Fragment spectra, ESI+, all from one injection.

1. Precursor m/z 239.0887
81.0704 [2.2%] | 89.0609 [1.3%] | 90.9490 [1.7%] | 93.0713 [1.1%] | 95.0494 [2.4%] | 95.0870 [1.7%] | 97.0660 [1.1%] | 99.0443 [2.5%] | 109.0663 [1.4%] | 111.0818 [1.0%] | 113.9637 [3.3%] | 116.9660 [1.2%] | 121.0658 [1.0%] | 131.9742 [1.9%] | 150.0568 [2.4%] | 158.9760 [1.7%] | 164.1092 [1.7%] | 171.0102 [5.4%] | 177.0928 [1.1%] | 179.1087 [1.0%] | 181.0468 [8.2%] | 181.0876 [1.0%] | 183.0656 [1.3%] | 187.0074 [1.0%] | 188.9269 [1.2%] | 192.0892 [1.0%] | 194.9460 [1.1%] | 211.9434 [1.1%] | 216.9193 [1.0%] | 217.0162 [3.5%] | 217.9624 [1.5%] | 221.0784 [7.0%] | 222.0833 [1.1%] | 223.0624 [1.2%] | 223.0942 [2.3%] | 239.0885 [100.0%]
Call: Best ion formula, uncertain: C10H16NaO5+. It comes off at 0.7 min.

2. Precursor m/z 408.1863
85.0290 [2.6%] | 167.0701 [100.0%] "C9H11O3+" | 168.0735 [10.4%] | 181.0857 [3.1%] | 193.0858 [5.2%] "C11H13O3+" | 211.0962 [15.8%] "C11H15O4+" | 212.0997 [2.3%] | 225.1092 [2.0%] | 229.1066 [12.2%] "C11H17O5+" | 230.1106 [2.0%]
Call: Tentatively COc1cc(CC(O)CO)cc(OC)c1OC1OC(CO)C(O)C(O)C1O or a related isomer (C17H26O10, [M+NH4]+). It comes off at 0.8 min.
Ranked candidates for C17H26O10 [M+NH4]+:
  COc1cc(CC(O)CO)cc(OC)c1OC1OC(CO)C(O)C(O)C1O: 53%
  Todatriol glucoside, COc1cc(CC(O)COC2OC(CO)C(O)C(O)C2O)cc(O)c1OC: 10%
  COc1cc(CC(O)COC2OC(CO)C(O)C(O)C2O)cc(OC)c1O: 6%
  other: 31%

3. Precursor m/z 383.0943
85.0295 [0.6%] | 97.0294 [0.6%] | 104.1079 [0.5%] | 127.0401 [1.1%] | 140.0681 [9.4%] | 167.0723 [1.0%] | 181.0513 [1.0%] | 184.0756 [2.3%] | 185.0417 [20.3%] "C6H10NaO5+" | 186.0467 [1.7%] | 209.0810 [0.9%] "C11H13O4+" | 221.0417 [13.1%] "C9H10NaO5+" | 222.0471 [0.9%] | 225.1119 [1.3%] "C12H17O4+" | 234.9938 [0.6%] | 252.0723 [5.1%] | 252.1372 [0.7%] | 327.0725 [0.6%] | 367.1880 [0.6%] | 383.0941 [100.0%] "precursor"
Call: [M+Na]+ of C15H20O10; probably COc1cc(C(=O)OC2OC(CO)C(O)C(O)C2O)cc(O)c1OC or a near isomer. It comes off at 0.8 min.
Ranked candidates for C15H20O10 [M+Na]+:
  Benzoic acid + 1O, 2MeO, O-Hex, COc1cc(C(=O)OC2OC(CO)C(O)C(O)C2O)cc(OC)c1O: 11%
  Glucosyringic acid, COc1cc(C(=O)O)cc(OC)c1OC1OC(CO)C(O)C(O)C1O: 10%
  COc1cc(C(=O)OC2OC(CO)C(O)C(O)C2O)cc(O)c1OC: 6%
  other: 73%

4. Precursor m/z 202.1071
81.0703 [18.5%] "C6H9+" | 86.0605 [74.2%] "C4H8NO+" | 86.0968 [31.2%] "C5H12N+" | 87.0445 [20.7%] "C4H7O2+" | 95.0497 [9.9%] "C6H7O+" | 95.0860 [11.5%] "C7H11+" | 97.0651 [17.2%] "C6H9O+" | 98.0604 [12.6%] "C5H8NO+" | 99.0443 [81.2%] "C5H7O2+" | 99.0807 [8.3%] "C6H11O+" | 104.0709 [18.0%] "C4H10NO2+ (C5H6O2 lost)" | 109.0650 [35.3%] "C7H9O+ (C2H7NO3 lost)" | 111.0807 [8.7%] "C7H11O+ (C2H5NO3 lost)" | 113.0975 [7.3%] | 116.1070 [7.0%] "C6H14NO+ (C3H2O3 lost)" | 121.0649 [12.3%] "C8H9O+ (CH7NO3 lost)" | 123.0806 [10.6%] | 125.0612 [17.1%] | 125.0975 [7.4%] | 127.0753 [17.6%] "C7H11O2+ (C2H5NO2 lost)" | 132.1018 [57.1%] "C6H14NO2+ (C3H2O2 lost)" | 139.0752 [16.2%] "C8H11O2+ (CH5NO2 lost)" | 141.0908 [33.7%] "C8H13O2+ (CH3NO2 lost)" | 143.0703 [8.5%] "C7H11O3+ (C2H5NO lost)" | 149.0615 [7.5%] | 155.1064 [14.9%] | 156.1381 [100.0%] | 157.1437 [12.7%] | 166.0883 [11.5%] | 167.0700 [25.6%] "C9H11O3+ (H2O + NH3 lost)" | 169.0856 [23.4%] | 184.0993 [32.8%] | 184.1357 [40.1%] | 185.0834 [13.4%] | 187.0961 [14.2%] | 202.1076 [10.8%] "precursor"
Call: The ion is C9H16NO4+. It comes off at 0.7 min.

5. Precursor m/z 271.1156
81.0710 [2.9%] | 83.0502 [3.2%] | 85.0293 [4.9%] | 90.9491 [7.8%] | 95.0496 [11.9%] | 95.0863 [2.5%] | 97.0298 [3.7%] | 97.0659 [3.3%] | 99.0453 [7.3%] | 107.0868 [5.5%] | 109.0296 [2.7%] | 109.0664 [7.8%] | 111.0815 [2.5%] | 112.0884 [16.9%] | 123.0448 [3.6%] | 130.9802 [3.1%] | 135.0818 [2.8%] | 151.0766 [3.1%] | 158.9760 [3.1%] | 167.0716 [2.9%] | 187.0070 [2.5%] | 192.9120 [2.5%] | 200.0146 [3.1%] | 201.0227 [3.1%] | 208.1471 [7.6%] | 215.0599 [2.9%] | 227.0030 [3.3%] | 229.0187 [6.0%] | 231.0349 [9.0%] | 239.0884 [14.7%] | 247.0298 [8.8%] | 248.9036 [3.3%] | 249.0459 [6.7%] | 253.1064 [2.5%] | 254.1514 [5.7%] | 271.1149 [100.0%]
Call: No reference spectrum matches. No formula scored well. Losses from the precursor: H2O to 253.1064. Fragments with one fitting formula: 95.0863 C7H11+, 95.0496 C6H7O+. It comes off at 0.8 min.

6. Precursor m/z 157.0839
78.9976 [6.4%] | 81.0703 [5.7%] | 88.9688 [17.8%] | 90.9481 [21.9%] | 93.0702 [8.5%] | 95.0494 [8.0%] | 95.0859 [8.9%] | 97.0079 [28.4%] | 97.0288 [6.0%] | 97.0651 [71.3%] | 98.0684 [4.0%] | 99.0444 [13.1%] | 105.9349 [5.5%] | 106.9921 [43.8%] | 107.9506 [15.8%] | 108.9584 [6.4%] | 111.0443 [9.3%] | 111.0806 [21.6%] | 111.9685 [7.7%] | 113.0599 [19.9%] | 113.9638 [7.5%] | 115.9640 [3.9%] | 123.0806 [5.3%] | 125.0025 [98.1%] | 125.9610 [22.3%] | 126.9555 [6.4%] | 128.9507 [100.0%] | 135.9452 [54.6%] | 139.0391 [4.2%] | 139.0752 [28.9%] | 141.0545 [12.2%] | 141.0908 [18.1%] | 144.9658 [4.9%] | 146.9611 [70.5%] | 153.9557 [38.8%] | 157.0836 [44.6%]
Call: Best ion formula, uncertain: C6H14NaO3+. This spectrum alone may not be enough to confirm it. Some main peaks are unassigned, so the spectrum may be mixed. It comes off at 0.8 min.

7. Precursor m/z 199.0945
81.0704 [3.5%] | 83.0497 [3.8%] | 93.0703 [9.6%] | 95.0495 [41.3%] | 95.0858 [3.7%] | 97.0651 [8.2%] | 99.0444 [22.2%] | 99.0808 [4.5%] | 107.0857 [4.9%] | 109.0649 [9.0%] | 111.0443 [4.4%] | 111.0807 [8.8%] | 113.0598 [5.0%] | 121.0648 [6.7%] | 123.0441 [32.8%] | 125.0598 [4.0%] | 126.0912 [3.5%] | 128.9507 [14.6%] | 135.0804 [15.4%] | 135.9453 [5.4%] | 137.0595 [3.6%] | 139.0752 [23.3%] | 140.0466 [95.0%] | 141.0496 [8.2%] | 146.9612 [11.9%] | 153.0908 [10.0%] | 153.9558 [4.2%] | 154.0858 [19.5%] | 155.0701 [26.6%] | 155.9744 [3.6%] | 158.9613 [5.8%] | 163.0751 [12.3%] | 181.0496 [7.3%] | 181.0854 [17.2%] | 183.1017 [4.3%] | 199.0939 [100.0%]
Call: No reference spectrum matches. No formula scored well. Losses from the precursor: H2O to 181.0854. Fragments with one fitting formula: 123.0441 C7H7O2+, 121.0648 C8H9O+. It comes off at 0.8 min.

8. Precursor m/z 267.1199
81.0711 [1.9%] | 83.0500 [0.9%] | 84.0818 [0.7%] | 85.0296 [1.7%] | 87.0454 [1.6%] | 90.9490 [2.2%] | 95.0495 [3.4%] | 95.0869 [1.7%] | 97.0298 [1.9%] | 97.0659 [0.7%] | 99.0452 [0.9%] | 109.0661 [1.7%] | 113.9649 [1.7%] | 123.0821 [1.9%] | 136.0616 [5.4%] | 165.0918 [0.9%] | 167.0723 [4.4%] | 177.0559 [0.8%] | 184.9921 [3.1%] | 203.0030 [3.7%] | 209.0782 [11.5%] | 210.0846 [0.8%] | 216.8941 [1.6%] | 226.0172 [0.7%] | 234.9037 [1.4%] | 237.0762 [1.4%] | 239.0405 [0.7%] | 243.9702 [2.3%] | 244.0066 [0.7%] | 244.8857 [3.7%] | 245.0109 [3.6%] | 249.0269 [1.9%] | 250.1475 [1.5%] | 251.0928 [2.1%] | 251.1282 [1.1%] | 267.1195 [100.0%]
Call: Best ion formula, uncertain: C12H20NaO5+. This scan alone may not settle the call. It comes off at 0.8 min.

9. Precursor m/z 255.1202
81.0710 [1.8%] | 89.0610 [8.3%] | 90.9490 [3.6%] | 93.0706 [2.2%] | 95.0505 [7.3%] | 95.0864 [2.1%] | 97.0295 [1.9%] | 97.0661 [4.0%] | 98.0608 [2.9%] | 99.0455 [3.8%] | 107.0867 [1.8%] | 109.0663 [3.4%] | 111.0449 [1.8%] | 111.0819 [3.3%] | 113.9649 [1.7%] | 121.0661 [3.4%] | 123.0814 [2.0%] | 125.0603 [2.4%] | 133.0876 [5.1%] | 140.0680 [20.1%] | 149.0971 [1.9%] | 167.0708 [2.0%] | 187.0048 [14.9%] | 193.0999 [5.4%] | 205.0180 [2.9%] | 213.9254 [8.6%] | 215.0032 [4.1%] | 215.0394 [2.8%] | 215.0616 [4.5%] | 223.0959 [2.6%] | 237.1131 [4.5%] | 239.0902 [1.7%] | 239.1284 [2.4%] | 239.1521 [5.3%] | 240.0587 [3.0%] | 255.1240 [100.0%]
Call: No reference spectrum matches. No formula scored well. Fragments with one fitting formula: 93.0706 C7H9+. It comes off at 0.8 min.

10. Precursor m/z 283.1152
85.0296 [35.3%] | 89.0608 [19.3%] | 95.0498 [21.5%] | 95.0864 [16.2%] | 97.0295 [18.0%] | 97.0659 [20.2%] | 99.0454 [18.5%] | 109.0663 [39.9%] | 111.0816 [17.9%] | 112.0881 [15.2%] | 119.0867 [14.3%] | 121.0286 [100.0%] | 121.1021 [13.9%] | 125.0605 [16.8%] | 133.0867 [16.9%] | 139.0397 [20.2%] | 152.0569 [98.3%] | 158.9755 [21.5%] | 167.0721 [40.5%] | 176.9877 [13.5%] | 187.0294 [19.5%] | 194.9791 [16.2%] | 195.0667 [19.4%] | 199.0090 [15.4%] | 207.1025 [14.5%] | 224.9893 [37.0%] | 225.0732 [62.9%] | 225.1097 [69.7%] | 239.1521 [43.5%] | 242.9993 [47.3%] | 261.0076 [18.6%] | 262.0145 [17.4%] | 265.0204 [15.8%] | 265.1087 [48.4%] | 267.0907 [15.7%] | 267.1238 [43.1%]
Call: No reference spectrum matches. No formula scored well. Fragments with one fitting formula: 125.0605 C7H9O2+, 95.0864 C7H11+, 95.0498 C6H7O+. It comes off at 0.8 min.

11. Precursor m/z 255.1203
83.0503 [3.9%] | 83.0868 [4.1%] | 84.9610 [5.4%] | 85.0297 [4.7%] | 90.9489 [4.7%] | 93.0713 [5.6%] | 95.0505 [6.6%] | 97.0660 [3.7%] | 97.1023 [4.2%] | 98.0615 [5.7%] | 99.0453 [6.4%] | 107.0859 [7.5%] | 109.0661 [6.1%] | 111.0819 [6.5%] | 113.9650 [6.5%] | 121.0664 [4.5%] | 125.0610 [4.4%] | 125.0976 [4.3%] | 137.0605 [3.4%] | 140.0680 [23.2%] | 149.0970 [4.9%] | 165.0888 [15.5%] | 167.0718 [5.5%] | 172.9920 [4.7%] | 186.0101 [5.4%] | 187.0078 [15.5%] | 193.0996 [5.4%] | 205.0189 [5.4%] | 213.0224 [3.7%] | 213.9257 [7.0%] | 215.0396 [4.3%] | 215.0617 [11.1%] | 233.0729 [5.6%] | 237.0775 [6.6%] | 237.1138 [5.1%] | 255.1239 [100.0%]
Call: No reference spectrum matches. No formula scored well. It comes off at 0.7 min.

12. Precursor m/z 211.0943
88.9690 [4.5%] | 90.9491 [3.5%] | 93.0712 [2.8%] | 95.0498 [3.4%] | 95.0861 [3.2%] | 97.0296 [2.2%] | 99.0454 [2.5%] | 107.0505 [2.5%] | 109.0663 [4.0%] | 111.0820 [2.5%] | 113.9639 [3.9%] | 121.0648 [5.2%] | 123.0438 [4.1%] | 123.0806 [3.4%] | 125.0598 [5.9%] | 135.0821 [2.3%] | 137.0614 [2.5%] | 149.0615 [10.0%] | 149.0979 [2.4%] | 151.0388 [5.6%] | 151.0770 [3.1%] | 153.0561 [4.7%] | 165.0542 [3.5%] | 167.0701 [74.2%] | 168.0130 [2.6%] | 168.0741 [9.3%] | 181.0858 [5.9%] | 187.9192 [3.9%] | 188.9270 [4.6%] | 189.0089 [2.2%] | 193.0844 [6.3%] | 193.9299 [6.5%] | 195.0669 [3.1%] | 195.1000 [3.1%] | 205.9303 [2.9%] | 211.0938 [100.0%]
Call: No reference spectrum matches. No formula scored well. It comes off at 0.7 min.

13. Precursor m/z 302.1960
81.0704 [6.4%] "C6H9+" | 84.0822 [2.9%] | 85.0299 [2.7%] | 86.0976 [3.2%] | 102.0916 [100.0%] "C5H12NO+" | 103.0950 [6.0%] | 123.0441 [25.0%] "C7H7O2+" | 123.1168 [24.0%] "C9H15+" | 124.1220 [3.3%] | 128.1087 [3.7%] | 135.0458 [2.9%] | 137.0597 [10.1%] "C8H9O2+" | 139.0389 [11.0%] "C7H7O3+" | 141.0561 [3.9%] | 147.0458 [13.1%] | 151.0388 [65.6%] "C8H7O3+" | 152.0442 [4.8%] | 153.0563 [2.8%] | 163.0390 [4.7%] "C9H7O3+" | 165.0544 [9.3%] "C9H9O3+" | 173.0617 [2.8%] | 181.0494 [7.8%] | 184.1722 [2.3%] | 193.0497 [6.7%] | 207.0685 [3.8%] | 211.0622 [2.5%] | 257.0504 [2.8%] | 275.0620 [2.6%] | 285.0800 [4.3%] | 302.1957 [82.4%] "precursor"
Call: [M+H]+ of C15H27NO5, probably CC1(C)CC(OC(=O)CCC(=O)O)CC(C)(C)N1CCO. It comes off at 0.8 min.
Ranked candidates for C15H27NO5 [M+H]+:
  CC1(C)CC(OC(=O)CCC(=O)O)CC(C)(C)N1CCO: 70%
  other: 30%

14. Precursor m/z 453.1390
85.0297 [5.5%] | 123.0441 [52.0%] "C7H7O2+" | 124.0489 [4.1%] | 139.0388 [100.0%] "C7H7O3+" | 140.0423 [9.1%] | 140.0680 [7.3%] | 147.0440 [12.5%] "C9H7O2+" | 151.0409 [3.9%] | 163.0399 [2.5%] | 165.0544 [23.4%] "C9H9O3+" | 166.0602 [2.0%] | 169.0506 [2.3%] | 207.0652 [7.5%] "C11H11O4+" | 225.1132 [5.7%] "C12H17O4+" | 239.0923 [5.0%] "C12H15O5+" | 273.0778 [2.4%] | 291.0857 [34.0%] "C15H15O6+" | 292.0938 [4.1%]
Call: Tentatively Catechin 7-O-glucopyranoside, OCC1OC(Oc2cc(O)c3c(c2)OC(c2ccc(O)c(O)c2)C(O)C3)C(O)C(O)C1O or a related isomer (C21H24O11, [M+H]+). Likely class: Flavonoids. It comes off at 0.8 min.
Ranked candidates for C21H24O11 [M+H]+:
  Catechin 7-O-glucopyranoside, OCC1OC(Oc2cc(O)c3c(c2)OC(c2ccc(O)c(O)c2)C(O)C3)C(O)C(O)C1O: 50%
  Catechin-5-O-glucoside, OCC1OC(Oc2cc(O)cc3c2CC(O)C(c2ccc(O)c(O)c2)O3)C(O)C(O)C1O: 17%
  Catechin 4'-O-glucopyranoside, OCC1OC(Oc2ccc(C3Oc4cc(O)cc(O)c4CC3O)cc2O)C(O)C(O)C1O: 7%
  Catechin 3'-glucoside, OCC1OC(Oc2cc(C3Oc4cc(O)cc(O)c4CC3O)ccc2O)C(O)C(O)C1O: 5%
  other: 21%

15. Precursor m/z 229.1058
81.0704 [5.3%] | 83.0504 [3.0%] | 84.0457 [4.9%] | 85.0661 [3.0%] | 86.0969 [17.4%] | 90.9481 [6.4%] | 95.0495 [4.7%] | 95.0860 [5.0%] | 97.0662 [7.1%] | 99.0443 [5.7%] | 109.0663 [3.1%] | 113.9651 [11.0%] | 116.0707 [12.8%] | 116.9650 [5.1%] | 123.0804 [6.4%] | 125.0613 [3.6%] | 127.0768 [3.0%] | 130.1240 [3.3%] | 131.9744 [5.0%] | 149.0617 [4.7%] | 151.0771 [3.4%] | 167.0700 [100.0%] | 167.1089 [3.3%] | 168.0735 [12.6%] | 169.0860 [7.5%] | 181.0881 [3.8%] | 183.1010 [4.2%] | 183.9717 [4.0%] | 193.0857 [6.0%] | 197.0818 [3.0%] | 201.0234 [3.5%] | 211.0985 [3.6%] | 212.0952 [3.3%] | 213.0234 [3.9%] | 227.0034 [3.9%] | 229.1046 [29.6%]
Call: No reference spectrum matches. No formula scored well. Fragments with one fitting formula: 99.0443 C5H7O2+, 86.0969 C5H12N+, 81.0704 C6H9+. Commonly read as 86.0969 (leucine or isoleucine immonium), though other structures fit. It comes off at 0.8 min.

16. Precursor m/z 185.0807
79.0548 [32.7%] "C6H7+" | 81.0704 [52.9%] "C6H9+" | 85.0289 [32.8%] "C4H5O2+" | 85.0653 [23.3%] "C5H9O+" | 87.0445 [28.5%] "C4H7O2+ (C5H6O2 lost)" | 90.9481 [20.7%] | 93.0703 [29.6%] "C7H9+ (C2H4O4 lost)" | 95.0859 [34.8%] "C7H11+ (C2H2O4 lost)" | 97.0651 [59.9%] "C6H9O+ (C3H4O3 lost)" | 98.0604 [61.0%] | 99.0808 [32.2%] "C6H11O+ (C3H2O3 lost)" | 105.9350 [24.8%] | 107.0870 [24.1%] | 109.0650 [90.2%] "C7H9O+ (C2H4O3 lost)" | 111.0806 [24.0%] "C7H11O+ (C2H2O3 lost)" | 113.0963 [39.4%] "C7H13O+ (C2O3 lost)" | 121.0649 [56.8%] "C8H9O+ (CH2O2 + H2O lost)" | 123.0805 [35.5%] | 123.9454 [36.5%] | 125.0598 [100.0%] "C7H9O2+ (C2H4O2 lost)" | 125.0961 [41.0%] | 127.0753 [42.1%] "C7H11O2+ (C2H2O2 lost)" | 128.9507 [25.1%] | 138.0912 [29.7%] | 139.0752 [46.2%] "C8H11O2+ (CH2O2 lost)" | 141.0547 [25.1%] "C7H9O3+ (C2H4O lost)" | 141.0908 [73.7%] "C8H13O2+ (CO2 lost)" | 146.9612 [22.4%] | 149.0596 [47.0%] "C9H9O2+ (2 H2O lost)" | 155.1086 [21.6%] | 163.9400 [53.0%] | 166.0883 [42.7%] | 167.0701 [41.5%] "C9H11O3+ (H2O lost)" | 167.1087 [27.3%] | 169.0858 [22.9%] | 181.9506 [41.1%]
Call: Likely formula C9H12O4 ([M+H]+, ion C9H13O4+). It comes off at 0.8 min.
Ranked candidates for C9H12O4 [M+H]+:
  Vanylglycol, COc1cc(C(O)CO)ccc1O: 15%
  other: 85%

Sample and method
Listed for the study as a whole: Homo sapiens, environmental samples
Acquired on: Orbitrap (Q-Exactive)
Preparation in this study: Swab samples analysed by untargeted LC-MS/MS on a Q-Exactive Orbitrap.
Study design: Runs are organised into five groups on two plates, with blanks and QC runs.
Run details: material: swab
